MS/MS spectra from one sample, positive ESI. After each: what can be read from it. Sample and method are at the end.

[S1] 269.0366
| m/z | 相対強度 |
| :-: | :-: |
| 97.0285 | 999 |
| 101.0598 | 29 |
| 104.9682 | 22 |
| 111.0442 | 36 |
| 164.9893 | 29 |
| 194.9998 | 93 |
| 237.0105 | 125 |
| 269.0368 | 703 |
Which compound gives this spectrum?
Formula candidates: C16H10ClO2+ (74% of fragment height); C15H10O3P+ (79% of fragment height). Mass differences fit CH4O to 237.0105. Retention time: 0.9 min.

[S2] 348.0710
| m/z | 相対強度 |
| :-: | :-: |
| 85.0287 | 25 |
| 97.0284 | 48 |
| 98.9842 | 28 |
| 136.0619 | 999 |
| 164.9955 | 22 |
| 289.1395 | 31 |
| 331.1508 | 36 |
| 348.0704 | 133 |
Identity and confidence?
Likely adenosine 5'-monophosphate, Nc1ncnc2c1ncn2C1OC(COP(=O)(O)O)C(O)C1O (C10H14N5O7P, [M+H]+). Estimated probability 0.78. Retention time: 0.9 min.
Peak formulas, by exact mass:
- m/z 97.0284 C5H5O2+
- m/z 136.0619 C5H6N5+ protonated adenine
- m/z 348.0704 C10H15N5O7P+ (precursor)
Possible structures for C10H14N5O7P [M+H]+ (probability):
- 78% adenosine 5'-monophosphate, Nc1ncnc2c1ncn2C1OC(COP(=O)(O)O)C(O)C1O
- 5% 2'-Adenylic acid, Nc1ncnc2c1ncn2C1OC(CO)C(O)C1OP(=O)(O)O
- 4% 3'-AMP, Nc1ncnc2c1ncn2C1OC(CO)C(OP(=O)(O)O)C1O
- 3% 7-(5-O-phosphono-ribofuranosyl)-7H-purin-2-amine, N=c1nc2ncn(C3OC(COP(=O)(O)O)C(O)C3O)c2c[nH]1
- 10% none of these

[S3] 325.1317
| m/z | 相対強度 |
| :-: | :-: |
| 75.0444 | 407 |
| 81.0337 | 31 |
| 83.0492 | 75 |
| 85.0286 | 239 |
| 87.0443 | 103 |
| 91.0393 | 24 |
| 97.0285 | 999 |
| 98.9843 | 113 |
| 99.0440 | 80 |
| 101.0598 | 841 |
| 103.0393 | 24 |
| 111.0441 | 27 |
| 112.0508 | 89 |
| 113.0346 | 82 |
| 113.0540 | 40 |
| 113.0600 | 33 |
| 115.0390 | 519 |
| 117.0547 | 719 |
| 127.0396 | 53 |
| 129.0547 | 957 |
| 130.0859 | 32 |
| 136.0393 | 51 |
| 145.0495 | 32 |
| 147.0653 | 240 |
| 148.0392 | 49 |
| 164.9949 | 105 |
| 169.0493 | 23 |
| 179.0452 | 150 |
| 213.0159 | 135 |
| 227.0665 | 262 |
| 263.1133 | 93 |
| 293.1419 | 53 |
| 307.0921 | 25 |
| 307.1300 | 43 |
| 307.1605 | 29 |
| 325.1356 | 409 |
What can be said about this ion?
Formula candidates: C13H25O7S+ (75% of fragment height); C15H22N2O4P+ (82% of fragment height). By mass alone: 147.0653 C6H11O4+, 129.0547 C6H9O3+, 117.0547 C5H9O3+, 115.0390 C5H7O3+, 113.0346 C4H5N2O2+, 112.0508 C4H6N3O+, 101.0598 C5H9O2+, 99.0440 C5H7O2+, 97.0285 C5H5O2+, 87.0443 C4H7O2+, 85.0286 C4H5O2+, 83.0492 C5H7O+, 75.0444 C3H7O2+. Retention time: 0.9 min.

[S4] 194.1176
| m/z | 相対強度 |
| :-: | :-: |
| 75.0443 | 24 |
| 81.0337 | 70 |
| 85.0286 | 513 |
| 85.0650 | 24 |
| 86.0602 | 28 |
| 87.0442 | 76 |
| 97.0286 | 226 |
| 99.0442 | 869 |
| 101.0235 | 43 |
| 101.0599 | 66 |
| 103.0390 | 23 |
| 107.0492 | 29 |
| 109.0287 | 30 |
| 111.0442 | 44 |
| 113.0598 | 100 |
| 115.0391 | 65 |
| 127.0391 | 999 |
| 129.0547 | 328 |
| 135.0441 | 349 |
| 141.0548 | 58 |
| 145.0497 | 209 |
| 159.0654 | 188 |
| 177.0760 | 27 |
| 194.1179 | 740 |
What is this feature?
Mass differences fit C3H9N to 135.0441. By mass alone: 113.0598 C6H9O2+, 101.0599 C5H9O2+, 99.0442 C5H7O2+, 97.0286 C5H5O2+, 87.0442 C4H7O2+, 85.0286 C4H5O2+, 81.0337 C5H5O+. Retention time: 1.0 min.

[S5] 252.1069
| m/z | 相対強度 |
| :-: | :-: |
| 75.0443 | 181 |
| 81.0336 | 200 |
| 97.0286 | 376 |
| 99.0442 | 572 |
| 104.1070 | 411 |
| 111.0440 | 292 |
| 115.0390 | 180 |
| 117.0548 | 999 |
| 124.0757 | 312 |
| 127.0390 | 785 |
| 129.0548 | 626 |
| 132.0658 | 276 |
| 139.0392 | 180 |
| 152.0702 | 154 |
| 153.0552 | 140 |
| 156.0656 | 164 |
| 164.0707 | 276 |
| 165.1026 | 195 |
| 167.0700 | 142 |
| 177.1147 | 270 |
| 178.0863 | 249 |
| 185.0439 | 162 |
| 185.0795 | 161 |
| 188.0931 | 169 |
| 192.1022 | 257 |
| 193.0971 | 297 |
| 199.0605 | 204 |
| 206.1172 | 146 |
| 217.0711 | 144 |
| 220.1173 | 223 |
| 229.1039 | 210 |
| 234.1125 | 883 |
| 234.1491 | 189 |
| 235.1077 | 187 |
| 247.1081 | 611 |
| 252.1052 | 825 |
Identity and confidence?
By mass alone: 132.0658 C5H10NO3+, 129.0548 C6H9O3+, 124.0757 C7H10NO+, 117.0548 C5H9O3+, 115.0390 C5H7O3+, 111.0440 C6H7O2+, 104.1070 C5H14NO+, 99.0442 C5H7O2+, 97.0286 C5H5O2+, 81.0336 C5H5O+, 75.0443 C3H7O2+. Retention time: 1.1 min.

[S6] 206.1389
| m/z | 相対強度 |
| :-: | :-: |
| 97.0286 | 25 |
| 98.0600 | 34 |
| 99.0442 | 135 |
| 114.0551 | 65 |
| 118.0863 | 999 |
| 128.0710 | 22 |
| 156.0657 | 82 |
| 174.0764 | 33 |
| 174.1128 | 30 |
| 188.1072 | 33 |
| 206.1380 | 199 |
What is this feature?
Ion C9H20NO4+, likely [M+H]+ of C9H19NO4; structure open. Estimated probability 0.77. Retention time: 1.1 min.
Peak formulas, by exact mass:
- m/z 99.0442 C5H7O2+
- m/z 118.0863 C5H12NO2+
- m/z 206.1380 C9H20NO4+ (precursor)

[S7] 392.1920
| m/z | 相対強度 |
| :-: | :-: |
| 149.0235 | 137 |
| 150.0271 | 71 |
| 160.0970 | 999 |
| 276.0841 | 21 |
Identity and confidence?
Formula candidates: C17H30NO9+ (84% of fragment height). Top candidate: [M+NH4]+ of C17H26O9. Assuming C17H30NO9+: peaks explained: 160.0970 C7H14NO3+, 149.0235 C8H5O3+. Retention time: 1.4 min.

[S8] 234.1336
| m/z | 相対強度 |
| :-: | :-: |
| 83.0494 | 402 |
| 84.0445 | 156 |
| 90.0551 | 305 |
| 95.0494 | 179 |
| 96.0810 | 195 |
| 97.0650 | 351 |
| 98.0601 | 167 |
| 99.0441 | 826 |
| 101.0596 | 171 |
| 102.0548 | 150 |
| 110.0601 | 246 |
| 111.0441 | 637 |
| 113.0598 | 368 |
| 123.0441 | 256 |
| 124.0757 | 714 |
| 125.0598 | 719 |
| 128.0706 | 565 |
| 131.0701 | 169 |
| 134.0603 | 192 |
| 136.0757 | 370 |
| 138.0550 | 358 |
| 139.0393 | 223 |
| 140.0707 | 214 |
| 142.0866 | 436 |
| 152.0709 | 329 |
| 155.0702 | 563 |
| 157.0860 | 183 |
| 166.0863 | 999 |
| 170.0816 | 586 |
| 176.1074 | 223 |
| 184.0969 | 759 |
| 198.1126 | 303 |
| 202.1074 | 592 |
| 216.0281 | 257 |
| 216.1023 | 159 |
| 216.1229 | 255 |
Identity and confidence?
Ion C10H20NO5+, likely [M+H]+ of C10H19NO5; structure open. Estimated probability 0.71. Retention time: 1.6 min.
Peak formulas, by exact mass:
- m/z 83.0494 C5H7O+
- m/z 84.0445 C4H6NO+
- m/z 90.0551 C3H8NO2+
- m/z 95.0494 C6H7O+
- m/z 96.0810 C6H10N+
- m/z 97.0650 C6H9O+
- m/z 98.0601 C5H8NO+
- m/z 99.0441 C5H7O2+
- m/z 101.0596 C5H9O2+
- m/z 102.0548 C4H8NO2+
- m/z 110.0601 C6H8NO+
- m/z 111.0441 C6H7O2+
- m/z 113.0598 C6H9O2+
- m/z 123.0441 C7H7O2+
- m/z 124.0757 C7H10NO+
- m/z 125.0598 C7H9O2+
- m/z 128.0706 C6H10NO2+
- m/z 131.0701 C6H11O3+
- m/z 134.0603 C8H8NO+
- m/z 136.0757 C8H10NO+
- m/z 138.0550 C7H8NO2+
- m/z 139.0393 C7H7O3+
- m/z 140.0707 C7H10NO2+
- m/z 142.0866 C7H12NO2+
- m/z 152.0709 C8H10NO2+
- m/z 155.0702 C8H11O3+
- m/z 157.0860 C8H13O3+
- m/z 166.0863 C9H12NO2+
- m/z 170.0816 C8H12NO3+
- m/z 184.0969 C9H14NO3+
- m/z 198.1126 C10H16NO3+
- m/z 202.1074 C9H16NO4+
- m/z 216.1229 C10H18NO4+

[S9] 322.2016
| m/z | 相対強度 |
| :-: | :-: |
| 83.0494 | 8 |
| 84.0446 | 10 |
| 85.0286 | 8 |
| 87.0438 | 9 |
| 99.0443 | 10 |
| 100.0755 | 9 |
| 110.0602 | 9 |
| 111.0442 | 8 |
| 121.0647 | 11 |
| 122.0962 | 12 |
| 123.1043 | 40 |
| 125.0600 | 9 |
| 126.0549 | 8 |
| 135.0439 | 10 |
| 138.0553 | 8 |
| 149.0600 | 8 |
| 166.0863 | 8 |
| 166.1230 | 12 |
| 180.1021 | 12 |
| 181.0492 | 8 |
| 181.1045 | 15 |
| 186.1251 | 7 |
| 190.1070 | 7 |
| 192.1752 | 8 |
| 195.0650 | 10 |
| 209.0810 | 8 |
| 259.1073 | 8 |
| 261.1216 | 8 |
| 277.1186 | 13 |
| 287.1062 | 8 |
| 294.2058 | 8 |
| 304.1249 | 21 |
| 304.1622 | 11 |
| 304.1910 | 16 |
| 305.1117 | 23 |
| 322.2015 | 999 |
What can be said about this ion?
Ion C18H28NO4+, likely [M+H]+ of C18H27NO4; structure open. Estimated probability 0.71. Retention time: 1.7 min.
Peak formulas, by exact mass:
- m/z 83.0494 C5H7O+
- m/z 84.0446 C4H6NO+
- m/z 85.0286 C4H5O2+
- m/z 87.0438 C4H7O2+
- m/z 99.0443 C5H7O2+
- m/z 100.0755 C5H10NO+
- m/z 110.0602 C6H8NO+
- m/z 111.0442 C6H7O2+
- m/z 121.0647 C8H9O+
- m/z 122.0962 C8H12N+
- m/z 125.0600 C7H9O2+
- m/z 126.0549 C6H8NO2+
- m/z 135.0439 C8H7O2+
- m/z 138.0553 C7H8NO2+
- m/z 149.0600 C9H9O2+
- m/z 166.0863 C9H12NO2+
- m/z 166.1230 C10H16NO+
- m/z 180.1021 C10H14NO2+
- m/z 181.0492 C9H9O4+
- m/z 190.1070 C8H16NO4+
- m/z 192.1752 C13H22N+
- m/z 195.0650 C10H11O4+
- m/z 209.0810 C11H13O4+
- m/z 294.2058 C17H28NO3+
- m/z 304.1910 C18H26NO3+
- m/z 322.2015 C18H28NO4+ (precursor)

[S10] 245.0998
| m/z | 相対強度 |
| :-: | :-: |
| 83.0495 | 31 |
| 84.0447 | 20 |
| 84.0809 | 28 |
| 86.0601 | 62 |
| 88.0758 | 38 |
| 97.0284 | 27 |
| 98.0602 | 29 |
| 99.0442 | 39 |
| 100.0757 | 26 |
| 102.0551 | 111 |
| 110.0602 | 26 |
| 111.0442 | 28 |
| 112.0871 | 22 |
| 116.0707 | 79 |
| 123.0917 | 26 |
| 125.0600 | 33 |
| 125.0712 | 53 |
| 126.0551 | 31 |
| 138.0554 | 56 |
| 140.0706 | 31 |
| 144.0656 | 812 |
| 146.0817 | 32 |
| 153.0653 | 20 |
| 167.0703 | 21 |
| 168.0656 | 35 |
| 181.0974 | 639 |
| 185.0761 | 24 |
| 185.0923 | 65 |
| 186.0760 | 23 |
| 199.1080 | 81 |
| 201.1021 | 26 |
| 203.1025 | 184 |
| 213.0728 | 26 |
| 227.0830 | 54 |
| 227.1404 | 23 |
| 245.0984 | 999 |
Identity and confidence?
Tentative composition C9H18NaO6+. Another ion of the same compound would help confirm this. Retention time: 1.7 min.

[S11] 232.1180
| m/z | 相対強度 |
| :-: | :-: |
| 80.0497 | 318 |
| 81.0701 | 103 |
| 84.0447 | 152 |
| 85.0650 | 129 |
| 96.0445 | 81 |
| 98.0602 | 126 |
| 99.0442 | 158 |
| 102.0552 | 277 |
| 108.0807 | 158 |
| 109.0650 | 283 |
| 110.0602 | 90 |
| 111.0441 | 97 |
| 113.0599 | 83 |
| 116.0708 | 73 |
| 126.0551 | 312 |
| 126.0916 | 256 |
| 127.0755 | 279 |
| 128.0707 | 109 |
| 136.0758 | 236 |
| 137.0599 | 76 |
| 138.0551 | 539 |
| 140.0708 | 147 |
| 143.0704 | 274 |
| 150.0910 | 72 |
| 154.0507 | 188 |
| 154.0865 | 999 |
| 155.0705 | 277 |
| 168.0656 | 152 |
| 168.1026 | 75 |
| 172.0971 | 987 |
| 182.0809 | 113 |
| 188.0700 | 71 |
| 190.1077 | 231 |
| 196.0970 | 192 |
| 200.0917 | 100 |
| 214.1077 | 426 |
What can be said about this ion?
Ion C10H18NO5+, likely [M+H]+ of C10H17NO5; structure open. Estimated probability 0.87. Retention time: 1.8 min.
Peak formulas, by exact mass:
- m/z 80.0497 C5H6N+
- m/z 81.0701 C6H9+
- m/z 84.0447 C4H6NO+
- m/z 85.0650 C5H9O+
- m/z 96.0445 C5H6NO+
- m/z 98.0602 C5H8NO+
- m/z 99.0442 C5H7O2+
- m/z 102.0552 C4H8NO2+
- m/z 108.0807 C7H10N+
- m/z 109.0650 C7H9O+
- m/z 110.0602 C6H8NO+
- m/z 111.0441 C6H7O2+
- m/z 113.0599 C6H9O2+
- m/z 116.0708 C5H10NO2+
- m/z 126.0551 C6H8NO2+
- m/z 126.0916 C7H12NO+
- m/z 127.0755 C7H11O2+
- m/z 128.0707 C6H10NO2+
- m/z 136.0758 C8H10NO+
- m/z 137.0599 C8H9O2+
- m/z 138.0551 C7H8NO2+
- m/z 140.0708 C7H10NO2+
- m/z 143.0704 C7H11O3+
- m/z 150.0910 C9H12NO+
- m/z 154.0507 C7H8NO3+
- m/z 154.0865 C8H12NO2+
- m/z 155.0705 C8H11O3+
- m/z 168.0656 C8H10NO3+
- m/z 168.1026 C9H14NO2+
- m/z 172.0971 C8H14NO3+
- m/z 182.0809 C9H12NO3+
- m/z 190.1077 C8H16NO4+
- m/z 196.0970 C10H14NO3+
- m/z 200.0917 C9H14NO4+
- m/z 214.1077 C10H16NO4+

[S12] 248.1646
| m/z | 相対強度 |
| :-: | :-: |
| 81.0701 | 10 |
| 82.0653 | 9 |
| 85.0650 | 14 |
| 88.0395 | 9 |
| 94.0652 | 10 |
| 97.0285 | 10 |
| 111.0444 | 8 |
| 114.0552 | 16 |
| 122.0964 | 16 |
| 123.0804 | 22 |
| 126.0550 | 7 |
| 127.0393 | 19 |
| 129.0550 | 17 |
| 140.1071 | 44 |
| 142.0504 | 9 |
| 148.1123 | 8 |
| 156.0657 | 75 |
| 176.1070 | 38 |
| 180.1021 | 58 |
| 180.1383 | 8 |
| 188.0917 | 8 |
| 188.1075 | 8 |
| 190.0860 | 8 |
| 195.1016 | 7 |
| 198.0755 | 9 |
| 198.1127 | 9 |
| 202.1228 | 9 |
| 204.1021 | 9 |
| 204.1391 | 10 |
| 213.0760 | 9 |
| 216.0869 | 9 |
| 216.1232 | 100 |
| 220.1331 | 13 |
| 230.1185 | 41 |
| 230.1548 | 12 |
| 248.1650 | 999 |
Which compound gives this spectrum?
Tentative composition C15H22NO2+. Retention time: 1.9 min.

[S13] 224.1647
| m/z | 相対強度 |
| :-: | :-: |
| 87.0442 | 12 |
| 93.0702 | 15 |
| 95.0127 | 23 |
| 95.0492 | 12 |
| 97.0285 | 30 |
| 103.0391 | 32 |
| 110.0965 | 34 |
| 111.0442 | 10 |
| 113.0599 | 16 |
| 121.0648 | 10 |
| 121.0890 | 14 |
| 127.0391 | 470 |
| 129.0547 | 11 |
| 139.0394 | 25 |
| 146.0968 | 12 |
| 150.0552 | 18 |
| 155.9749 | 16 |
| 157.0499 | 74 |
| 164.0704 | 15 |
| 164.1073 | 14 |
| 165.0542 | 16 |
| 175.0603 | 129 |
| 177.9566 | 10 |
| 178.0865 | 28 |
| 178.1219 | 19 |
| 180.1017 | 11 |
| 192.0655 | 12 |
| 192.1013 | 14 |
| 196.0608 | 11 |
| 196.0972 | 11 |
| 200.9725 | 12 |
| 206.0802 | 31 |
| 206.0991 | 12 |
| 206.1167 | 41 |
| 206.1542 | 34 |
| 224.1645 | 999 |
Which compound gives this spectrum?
Ion formula C13H22NO2+; adduct and structure open. This scan alone may not settle the call. Retention time: 2.0 min.

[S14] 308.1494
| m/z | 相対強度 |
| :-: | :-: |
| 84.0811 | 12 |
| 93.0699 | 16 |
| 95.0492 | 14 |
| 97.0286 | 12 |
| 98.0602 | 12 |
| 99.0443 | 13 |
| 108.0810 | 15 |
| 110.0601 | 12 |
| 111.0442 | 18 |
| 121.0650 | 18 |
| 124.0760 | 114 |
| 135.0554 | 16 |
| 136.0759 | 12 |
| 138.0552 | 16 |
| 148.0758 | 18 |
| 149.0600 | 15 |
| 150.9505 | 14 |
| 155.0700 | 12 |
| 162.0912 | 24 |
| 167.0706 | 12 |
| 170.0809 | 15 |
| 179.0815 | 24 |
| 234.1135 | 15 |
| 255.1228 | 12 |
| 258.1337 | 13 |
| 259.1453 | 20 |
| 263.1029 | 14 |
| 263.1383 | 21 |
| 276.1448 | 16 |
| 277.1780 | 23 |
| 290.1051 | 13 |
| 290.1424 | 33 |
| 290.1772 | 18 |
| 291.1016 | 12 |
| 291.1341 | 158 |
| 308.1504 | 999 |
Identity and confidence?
Tentative composition C16H22NO5+. The call may need more than this one scan. Retention time: 2.0 min.

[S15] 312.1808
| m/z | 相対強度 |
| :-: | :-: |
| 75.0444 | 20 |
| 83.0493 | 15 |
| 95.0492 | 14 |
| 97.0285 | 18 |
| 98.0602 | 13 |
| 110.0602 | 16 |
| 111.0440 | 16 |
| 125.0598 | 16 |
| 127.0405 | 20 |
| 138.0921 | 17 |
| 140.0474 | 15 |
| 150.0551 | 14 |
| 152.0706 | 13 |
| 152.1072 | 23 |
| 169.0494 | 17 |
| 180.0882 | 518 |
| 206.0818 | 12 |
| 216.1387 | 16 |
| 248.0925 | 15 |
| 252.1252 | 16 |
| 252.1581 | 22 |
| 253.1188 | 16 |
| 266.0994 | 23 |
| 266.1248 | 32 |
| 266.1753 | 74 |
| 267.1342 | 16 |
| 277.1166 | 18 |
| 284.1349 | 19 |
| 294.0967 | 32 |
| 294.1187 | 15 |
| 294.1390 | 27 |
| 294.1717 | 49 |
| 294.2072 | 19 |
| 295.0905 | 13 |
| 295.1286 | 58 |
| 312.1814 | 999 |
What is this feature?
Tentative composition C16H26NO5+. Another ion of the same compound would help confirm this. Retention time: 2.3 min.

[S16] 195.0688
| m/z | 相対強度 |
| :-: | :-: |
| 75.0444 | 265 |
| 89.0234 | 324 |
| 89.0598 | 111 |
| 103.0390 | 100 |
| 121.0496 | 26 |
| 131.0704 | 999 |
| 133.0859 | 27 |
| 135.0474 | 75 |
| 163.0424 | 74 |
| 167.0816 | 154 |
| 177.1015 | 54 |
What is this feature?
Ion C7H15O4S+, likely [M+H]+ of C7H14O4S; structure open. Estimated probability 0.83. Retention time: 2.3 min.
Peak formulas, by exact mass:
- m/z 75.0444 C3H7O2+
- m/z 89.0234 C3H5O3+
- m/z 89.0598 C4H9O2+
- m/z 103.0390 C4H7O3+
- m/z 131.0704 C6H11O3+
- m/z 135.0474 C5H11O2S+
- m/z 163.0424 C6H11O3S+

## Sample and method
Instrument: Q Exactive
Sample: material: DOM standard; run type: standard
Dataset: Moorea2021 Diel PearlJam Recharge
